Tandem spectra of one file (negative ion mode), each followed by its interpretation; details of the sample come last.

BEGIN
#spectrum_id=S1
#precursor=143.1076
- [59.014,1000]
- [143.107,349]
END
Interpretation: C8H15O2-; most likely C8H16O2 as [M-H]-. No structure assigned. Confidence 0.80. It comes off at 1347 s. CE 35.
Possible structures for C8H16O2 [M-H]- (probability): 25% Hexyl acetate, CCCCCCOC(C)=O; 75% none of these
Fragment ions: 59.014 C2H3O2- (loss of C6H12); 143.107 precursor

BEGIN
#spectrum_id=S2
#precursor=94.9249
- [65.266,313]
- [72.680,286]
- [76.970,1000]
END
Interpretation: Likely inorganic or metal-containing ion. This scan alone may not settle the call. Confidence 0.78. It comes off at 1348 s. CE 35.

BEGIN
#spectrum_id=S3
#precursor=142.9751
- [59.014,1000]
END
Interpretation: Tentative composition C2H4ClO5-. Another ion of the same compound would help confirm this. Confidence 0.84. The spectrum may be mixed. It comes off at 1349 s. CE 35.

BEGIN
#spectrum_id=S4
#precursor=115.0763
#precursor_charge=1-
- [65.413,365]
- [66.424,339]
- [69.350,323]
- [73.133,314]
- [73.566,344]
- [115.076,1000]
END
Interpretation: Tentative composition C6H11O2-. This scan alone may not settle the call. Some main peaks are unassigned, so the spectrum may be mixed. It comes off at 1349 s. CE 35.

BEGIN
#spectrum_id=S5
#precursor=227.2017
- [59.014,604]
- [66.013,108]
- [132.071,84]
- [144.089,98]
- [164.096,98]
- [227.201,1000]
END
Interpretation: C14H27O2-; most likely C14H28O2 as [M-H]-. No structure assigned. Confidence 0.76. It comes off at 1349 s. CE 35.
Possible structures for C14H28O2 [M-H]- (probability): 25% Dodecyl acetate, CCCCCCCCCCCCOC(C)=O; 3% dodecan-6-yl acetate, CCCCCCC(CCCCC)OC(C)=O; 72% none of these
Fragment ions: 59.014 C2H3O2-; 227.201 precursor

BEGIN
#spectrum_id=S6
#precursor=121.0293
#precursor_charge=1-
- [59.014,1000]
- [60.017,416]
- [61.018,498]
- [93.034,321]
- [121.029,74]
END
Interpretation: C7H5O2-; most likely C7H6O2 as [M-H]-. No structure assigned. It comes off at 1349 s. CE 35.

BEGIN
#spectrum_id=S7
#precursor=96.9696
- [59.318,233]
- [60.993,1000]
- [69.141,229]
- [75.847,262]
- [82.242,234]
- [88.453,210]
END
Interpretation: Tentative composition CH2ClO3-. This scan alone may not settle the call. Some main peaks are unassigned, so the spectrum may be mixed. It comes off at 1350 s. CE 35.

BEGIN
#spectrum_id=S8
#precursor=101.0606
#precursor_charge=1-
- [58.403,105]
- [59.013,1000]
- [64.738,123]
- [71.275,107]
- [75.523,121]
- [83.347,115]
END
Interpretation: C5H9O2-; most likely C5H10O2 as [M-H]-. No structure assigned. This scan alone may not settle the call. Confidence 0.77. It comes off at 1351 s. CE 35.
Fragment ions: 59.013 C2H3O2- (loss of C3H6)

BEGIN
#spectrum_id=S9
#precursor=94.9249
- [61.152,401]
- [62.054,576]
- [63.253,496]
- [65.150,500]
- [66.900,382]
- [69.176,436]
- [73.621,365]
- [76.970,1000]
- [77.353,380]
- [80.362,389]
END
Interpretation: Likely inorganic or metal-containing ion. This scan alone may not settle the call. Confidence 0.78. It comes off at 1353 s. CE 35.

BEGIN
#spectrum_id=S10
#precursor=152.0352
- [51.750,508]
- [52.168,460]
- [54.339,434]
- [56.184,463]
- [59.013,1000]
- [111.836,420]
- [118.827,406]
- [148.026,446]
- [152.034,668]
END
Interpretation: Ion formula C7H6NO3-; adduct and structure open. This scan alone may not settle the call. Some main peaks are unassigned, so the spectrum may be mixed. It comes off at 1354 s. CE 35.

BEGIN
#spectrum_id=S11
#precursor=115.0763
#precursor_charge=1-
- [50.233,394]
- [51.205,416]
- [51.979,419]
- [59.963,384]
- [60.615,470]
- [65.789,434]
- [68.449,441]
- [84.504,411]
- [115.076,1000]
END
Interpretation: Tentative composition C6H11O2-. This scan alone may not settle the call. Some main peaks are unassigned, so the spectrum may be mixed. It comes off at 1354 s. CE 35.

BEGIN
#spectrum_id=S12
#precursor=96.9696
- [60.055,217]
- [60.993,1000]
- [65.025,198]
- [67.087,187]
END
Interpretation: Tentative composition CH2ClO3-. This scan alone may not settle the call. Confidence 0.88. It comes off at 1355 s. CE 35.
Possible structures (probability): 20% Carbonic acid, O=C(O)O as [M+Cl]-; 9% chloromethanetriol, OC(O)(O)Cl as [M-H]-; 71% none of these
Fragment ions: 60.993 CHO3- (loss of HCl)

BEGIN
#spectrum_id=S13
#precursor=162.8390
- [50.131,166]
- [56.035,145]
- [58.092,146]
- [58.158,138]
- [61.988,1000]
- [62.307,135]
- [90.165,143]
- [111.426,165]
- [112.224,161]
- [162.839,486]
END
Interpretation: Likely inorganic or metal-containing ion. This scan alone may not settle the call. Confidence 0.78. It comes off at 1355 s. CE 35.

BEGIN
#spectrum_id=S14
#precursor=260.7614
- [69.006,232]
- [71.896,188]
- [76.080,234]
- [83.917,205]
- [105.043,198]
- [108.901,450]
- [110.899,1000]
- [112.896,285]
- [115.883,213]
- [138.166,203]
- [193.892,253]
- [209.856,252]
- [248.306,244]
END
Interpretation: Likely inorganic or metal-containing ion. Confidence 0.65. It comes off at 1355 s. CE 35.

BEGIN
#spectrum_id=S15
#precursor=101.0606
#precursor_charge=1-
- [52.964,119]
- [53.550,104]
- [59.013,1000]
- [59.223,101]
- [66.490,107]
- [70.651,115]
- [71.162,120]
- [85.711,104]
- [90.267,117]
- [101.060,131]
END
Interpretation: Tentative composition C5H9O2-. Confidence 0.85. It comes off at 1356 s. CE 35.
Fragment ions: 59.013 C2H3O2- (loss of C3H6); 101.060 precursor

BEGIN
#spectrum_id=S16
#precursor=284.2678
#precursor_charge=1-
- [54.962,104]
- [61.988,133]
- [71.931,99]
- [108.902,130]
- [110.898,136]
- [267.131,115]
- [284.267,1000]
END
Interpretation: Tentative composition C18H35O2-. The selected precursor is its M+1 isotope peak. It comes off at 1357 s. CE 35.

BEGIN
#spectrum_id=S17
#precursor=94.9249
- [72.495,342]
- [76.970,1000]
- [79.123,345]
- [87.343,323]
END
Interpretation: Likely inorganic or metal-containing ion. This scan alone may not settle the call. Confidence 0.78. It comes off at 1358 s. CE 35.

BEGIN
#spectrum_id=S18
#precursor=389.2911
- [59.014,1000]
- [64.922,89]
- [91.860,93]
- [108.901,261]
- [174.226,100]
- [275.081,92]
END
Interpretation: Tentative composition C21H41O6-. Confidence 0.78. It comes off at 1359 s. CE 35.
Fragment ions: 59.014 C2H3O2-

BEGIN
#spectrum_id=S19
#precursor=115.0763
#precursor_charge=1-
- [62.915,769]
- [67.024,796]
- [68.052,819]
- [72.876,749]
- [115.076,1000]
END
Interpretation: Tentative composition C6H11O2-. This scan alone may not settle the call. Some main peaks are unassigned, so the spectrum may be mixed. It comes off at 1360 s. CE 35.

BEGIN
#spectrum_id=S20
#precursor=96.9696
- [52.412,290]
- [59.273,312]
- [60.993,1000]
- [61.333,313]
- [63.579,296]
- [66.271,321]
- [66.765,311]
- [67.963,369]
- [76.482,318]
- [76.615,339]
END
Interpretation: Tentative composition CH2ClO3-. This scan alone may not settle the call. Some main peaks are unassigned, so the spectrum may be mixed. It comes off at 1360 s. CE 35.

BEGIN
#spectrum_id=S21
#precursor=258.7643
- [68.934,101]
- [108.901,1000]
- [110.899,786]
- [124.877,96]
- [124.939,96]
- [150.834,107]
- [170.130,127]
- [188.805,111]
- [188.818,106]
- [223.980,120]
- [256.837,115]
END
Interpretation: Likely inorganic or metal-containing ion. Confidence 0.65. It comes off at 1361 s. CE 35.

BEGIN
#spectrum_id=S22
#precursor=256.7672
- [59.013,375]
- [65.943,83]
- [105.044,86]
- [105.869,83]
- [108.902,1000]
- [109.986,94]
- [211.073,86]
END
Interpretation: Likely inorganic or metal-containing ion. Confidence 0.65. The spectrum may be mixed. It comes off at 1362 s. CE 35.

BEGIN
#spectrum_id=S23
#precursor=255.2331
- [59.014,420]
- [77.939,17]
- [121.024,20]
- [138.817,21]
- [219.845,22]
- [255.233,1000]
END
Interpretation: C16H31O2-; most likely C16H32O2 as [M-H]-. No structure assigned. Confidence 0.76. It comes off at 1363 s. CE 35.
Fragment ions: 59.014 C2H3O2-; 255.233 precursor

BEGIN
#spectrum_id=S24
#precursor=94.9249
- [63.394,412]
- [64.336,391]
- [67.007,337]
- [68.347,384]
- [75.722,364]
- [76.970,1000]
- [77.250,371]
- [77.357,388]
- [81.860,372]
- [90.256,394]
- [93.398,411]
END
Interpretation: Likely inorganic or metal-containing ion. This scan alone may not settle the call. Confidence 0.78. It comes off at 1364 s. CE 35.

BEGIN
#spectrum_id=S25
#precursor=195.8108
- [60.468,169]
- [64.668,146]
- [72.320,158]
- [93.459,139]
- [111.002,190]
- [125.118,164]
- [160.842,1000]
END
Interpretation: Likely inorganic or metal-containing ion. This scan alone may not settle the call. Confidence 0.78. It comes off at 1364 s. CE 35.

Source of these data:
Species: Vibrio cholerae
Acquired on: Thermo Fusion Orbitrap
This injection: strain: N16961 background; material: bacterial cells; method: hilic neg; sample source: Bacterial origin; factor: mutanat
Project: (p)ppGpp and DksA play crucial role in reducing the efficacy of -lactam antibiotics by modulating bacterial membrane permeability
